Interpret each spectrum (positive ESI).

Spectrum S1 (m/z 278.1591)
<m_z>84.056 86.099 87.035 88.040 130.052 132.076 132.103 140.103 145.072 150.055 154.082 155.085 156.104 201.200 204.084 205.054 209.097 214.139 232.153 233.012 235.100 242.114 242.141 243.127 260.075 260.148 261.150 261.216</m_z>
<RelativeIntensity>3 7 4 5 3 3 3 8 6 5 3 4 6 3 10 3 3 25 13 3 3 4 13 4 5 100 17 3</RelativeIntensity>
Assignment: C12H24NO6+; most likely C12H23NO6 as [M+H]+. No structure assigned. This scan alone may not settle the call. RT 0.5 min.
Peak formulas, by exact mass: 88.040 C3H6NO2+ (loss of C9H18O4); 150.055 C8H8NO2+ (loss of C4H16O4); 232.153 C11H22NO4+ (loss of CH2O2); 260.148 C12H22NO5+ (loss of H2O)

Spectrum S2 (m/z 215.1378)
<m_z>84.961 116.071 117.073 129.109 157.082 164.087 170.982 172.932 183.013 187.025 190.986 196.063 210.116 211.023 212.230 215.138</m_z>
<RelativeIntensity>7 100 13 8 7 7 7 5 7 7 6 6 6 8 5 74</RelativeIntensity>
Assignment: Ion formula probably C10H19N2O3+. RT 0.5 min.
Peak formulas, by exact mass: 116.071 C5H10NO2+ (loss of C5H9NO); 215.138 C10H19N2O3+ precursor
Structure candidates for C10H18N2O3 [M+H]+, most likely first: Valylproline, CC(C)C(N)C(=O)N1CCCC1C(=O)O, p=0.24; none of these, p=0.76

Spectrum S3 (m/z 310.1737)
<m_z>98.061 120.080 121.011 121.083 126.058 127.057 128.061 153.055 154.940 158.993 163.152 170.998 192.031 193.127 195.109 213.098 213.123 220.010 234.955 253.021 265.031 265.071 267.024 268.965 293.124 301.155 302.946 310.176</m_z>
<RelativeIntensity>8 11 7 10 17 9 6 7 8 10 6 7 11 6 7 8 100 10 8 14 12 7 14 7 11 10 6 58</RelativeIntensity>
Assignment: C15H24N3O4+; most likely C15H23N3O4 as [M+H]+. No structure assigned. This scan alone may not settle the call. RT 0.6 min.
Peak formulas, by exact mass: 98.061 C5H8NO+; 120.080 C8H10N+ (loss of C7H14N2O4); 153.055 C8H9O3+ (loss of C7H15N3O); 213.123 C10H17N2O3+ (loss of C5H7NO); 310.176 C15H24N3O4+ precursor
Structure candidates for C15H23N3O4 [M+H]+, most likely first: Pro-Pro-Pro, O=C(O)C1CCCN1C(=O)C1CCCN1C(=O)C1CCCN1, p=0.16; none of these, p=0.84

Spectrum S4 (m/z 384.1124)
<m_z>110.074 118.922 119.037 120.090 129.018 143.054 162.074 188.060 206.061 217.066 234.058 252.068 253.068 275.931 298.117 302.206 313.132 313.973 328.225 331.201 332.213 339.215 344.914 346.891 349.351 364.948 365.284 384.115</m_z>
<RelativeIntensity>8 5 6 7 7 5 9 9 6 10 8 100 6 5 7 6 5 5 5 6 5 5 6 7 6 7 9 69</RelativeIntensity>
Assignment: [M+H]+ of C14H17N5O8; best candidate, uncertain: S-N6-succinyladenosine, O=C(O)CC(Nc1ncnc2c1ncn2C1OC(CO)C(O)C1O)C(=O)O. RT 0.6 min.
Peak formulas, by exact mass: 129.018 C5H5O4+; 217.066 C4H13N2O8+ (loss of C10H5N3); 253.068 C7H13N2O8+ (loss of C7H5N3); 384.115 C14H18N5O8+ precursor
Structure candidates for C14H17N5O8 [M+H]+, most likely first: S-N6-succinyladenosine, O=C(O)CC(Nc1ncnc2c1ncn2C1OC(CO)C(O)C1O)C(=O)O, p=0.63; none of these, p=0.37

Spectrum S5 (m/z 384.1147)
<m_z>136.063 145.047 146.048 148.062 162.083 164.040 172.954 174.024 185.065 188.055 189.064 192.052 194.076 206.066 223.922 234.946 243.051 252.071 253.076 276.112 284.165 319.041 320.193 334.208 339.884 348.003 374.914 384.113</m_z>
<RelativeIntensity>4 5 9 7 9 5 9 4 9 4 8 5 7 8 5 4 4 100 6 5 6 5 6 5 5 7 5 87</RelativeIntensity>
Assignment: [M+H]+ of C14H17N5O8; best candidate, uncertain: S-N6-succinyladenosine, O=C(O)CC(Nc1ncnc2c1ncn2C1OC(CO)C(O)C1O)C(=O)O. RT 0.7 min.
Peak formulas, by exact mass: 148.062 C6H6N5+; 174.024 C2H8NO8+; 185.065 C5H13O7+ (loss of C9H5N5O); 188.055 C7H10NO5+ (loss of C7H8N4O3); 192.052 C7H6N5O2+ (loss of C7H12O6); 206.066 C7H12NO6+ (loss of C7H6N4O2); 384.113 C14H18N5O8+ precursor
Structure candidates for C14H17N5O8 [M+H]+, most likely first: S-N6-succinyladenosine, O=C(O)CC(Nc1ncnc2c1ncn2C1OC(CO)C(O)C1O)C(=O)O, p=0.51; none of these, p=0.49

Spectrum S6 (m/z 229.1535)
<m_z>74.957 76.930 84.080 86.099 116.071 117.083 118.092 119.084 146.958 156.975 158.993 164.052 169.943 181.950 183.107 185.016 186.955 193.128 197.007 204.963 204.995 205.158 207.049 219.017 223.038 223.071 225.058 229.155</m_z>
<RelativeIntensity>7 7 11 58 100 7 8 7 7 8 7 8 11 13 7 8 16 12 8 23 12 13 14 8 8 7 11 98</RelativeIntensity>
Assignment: C11H21N2O3+; most likely C11H20N2O3 as [M+H]+. No structure assigned. RT 0.8 min.

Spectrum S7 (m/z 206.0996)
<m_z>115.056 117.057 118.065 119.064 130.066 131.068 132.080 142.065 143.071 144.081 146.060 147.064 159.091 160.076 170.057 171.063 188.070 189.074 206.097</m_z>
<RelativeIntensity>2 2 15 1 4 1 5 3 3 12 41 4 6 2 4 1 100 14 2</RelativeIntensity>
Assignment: By mass alone: 144.081 C10H10N+, 132.080 C9H10N+, 118.065 C8H8N+. No formula scored well. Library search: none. RT 0.9 min.

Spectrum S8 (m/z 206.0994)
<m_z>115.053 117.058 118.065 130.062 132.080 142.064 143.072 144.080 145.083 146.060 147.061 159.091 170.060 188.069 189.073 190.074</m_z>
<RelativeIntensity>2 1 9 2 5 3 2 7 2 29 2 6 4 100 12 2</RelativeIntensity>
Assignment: By mass alone: 132.080 C9H10N+, 118.065 C8H8N+. No formula scored well. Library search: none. RT 0.9 min.

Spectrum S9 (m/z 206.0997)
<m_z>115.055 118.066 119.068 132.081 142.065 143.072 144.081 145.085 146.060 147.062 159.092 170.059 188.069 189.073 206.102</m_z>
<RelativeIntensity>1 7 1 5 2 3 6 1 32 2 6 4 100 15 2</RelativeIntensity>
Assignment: By mass alone: 144.081 C10H10N+, 118.066 C8H8N+. No formula scored well. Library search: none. RT 1.0 min.

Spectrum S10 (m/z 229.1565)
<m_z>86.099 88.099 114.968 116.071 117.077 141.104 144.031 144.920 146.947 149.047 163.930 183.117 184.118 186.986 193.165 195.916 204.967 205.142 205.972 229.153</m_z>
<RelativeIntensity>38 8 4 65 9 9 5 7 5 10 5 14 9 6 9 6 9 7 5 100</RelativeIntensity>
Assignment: Precursor loses C2H6O to 183.117. By mass alone: 116.071 C5H10NO2+. No formula scored well. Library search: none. RT 1.0 min.

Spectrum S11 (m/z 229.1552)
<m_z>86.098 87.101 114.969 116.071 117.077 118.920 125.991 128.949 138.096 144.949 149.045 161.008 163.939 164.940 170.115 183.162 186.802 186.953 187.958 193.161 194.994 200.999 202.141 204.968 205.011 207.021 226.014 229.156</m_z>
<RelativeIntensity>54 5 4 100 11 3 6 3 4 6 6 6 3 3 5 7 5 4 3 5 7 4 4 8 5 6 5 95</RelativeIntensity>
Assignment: C11H21N2O3+; most likely C11H20N2O3 as [M+H]+. No structure assigned. This scan alone may not settle the call. RT 1.0 min.
Peak formulas, by exact mass: 116.071 C5H10NO2+ (loss of C6H11NO); 229.156 C11H21N2O3+ precursor
Structure candidates for C11H20N2O3 [M+H]+, most likely first: Leucylproline, CC(C)CC(N)C(=O)N1CCCC1C(=O)O, p=0.32; H-Ile-Pro-OH, CCC(C)C(N)C(=O)N1CCCC1C(=O)O, p=0.13; none of these, p=0.55

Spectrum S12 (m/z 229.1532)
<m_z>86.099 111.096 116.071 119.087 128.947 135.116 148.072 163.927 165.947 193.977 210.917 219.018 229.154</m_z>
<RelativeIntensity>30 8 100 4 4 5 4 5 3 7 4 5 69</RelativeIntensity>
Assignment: C11H21N2O3+; most likely C11H20N2O3 as [M+H]+. No structure assigned. This scan alone may not settle the call. RT 1.1 min.
Peak formulas, by exact mass: 116.071 C5H10NO2+ (loss of C6H11NO); 135.116 C10H15+ (loss of CH6N2O3); 229.154 C11H21N2O3+ precursor
Structure candidates for C11H20N2O3 [M+H]+, most likely first: H-Ile-Pro-OH, CCC(C)C(N)C(=O)N1CCCC1C(=O)O, p=0.26; Leucylproline, CC(C)CC(N)C(=O)N1CCCC1C(=O)O, p=0.15; none of these, p=0.59

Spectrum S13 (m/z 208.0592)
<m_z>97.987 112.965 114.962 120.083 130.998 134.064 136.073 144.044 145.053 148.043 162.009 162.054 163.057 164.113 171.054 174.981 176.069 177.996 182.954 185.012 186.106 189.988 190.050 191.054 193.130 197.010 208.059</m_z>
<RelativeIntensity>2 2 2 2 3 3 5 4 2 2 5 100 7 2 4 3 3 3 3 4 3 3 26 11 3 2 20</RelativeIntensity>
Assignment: C10H10NO4+; most likely C10H9NO4 as [M+H]+. No structure assigned. This scan alone may not settle the call. RT 1.5 min.
Peak formulas, by exact mass: 162.054 C9H8NO2+ (loss of CH2O2); 190.050 C10H8NO3+ (loss of H2O); 208.059 C10H10NO4+ precursor

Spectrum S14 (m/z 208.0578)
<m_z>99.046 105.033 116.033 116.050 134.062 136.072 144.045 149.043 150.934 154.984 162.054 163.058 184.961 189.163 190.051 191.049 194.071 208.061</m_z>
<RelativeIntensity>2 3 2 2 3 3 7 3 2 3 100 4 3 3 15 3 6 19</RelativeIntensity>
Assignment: C10H10NO4+; most likely C10H9NO4 as [M+H]+. No structure assigned. This scan alone may not settle the call. RT 1.5 min.
Peak formulas, by exact mass: 144.045 C9H6NO+ (loss of CH2O2 + H2O); 162.054 C9H8NO2+ (loss of CH2O2); 190.051 C10H8NO3+ (loss of H2O); 208.061 C10H10NO4+ precursor

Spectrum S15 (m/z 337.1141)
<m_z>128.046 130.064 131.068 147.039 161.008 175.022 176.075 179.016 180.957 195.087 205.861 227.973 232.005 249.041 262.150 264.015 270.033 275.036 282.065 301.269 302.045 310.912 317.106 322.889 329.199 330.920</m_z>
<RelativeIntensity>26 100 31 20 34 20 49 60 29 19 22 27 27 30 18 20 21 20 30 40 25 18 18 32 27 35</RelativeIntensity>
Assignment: Ion formula probably C17H16F3N2O2+. RT 1.7 min.

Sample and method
Source: Homo sapiens
MS platform: impact
Method: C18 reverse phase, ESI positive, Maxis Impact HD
Extract: ethanol-water (9:1)
Time: day 24
Clinical group: healthy
Material: feces
Project: Malawi Legume Study
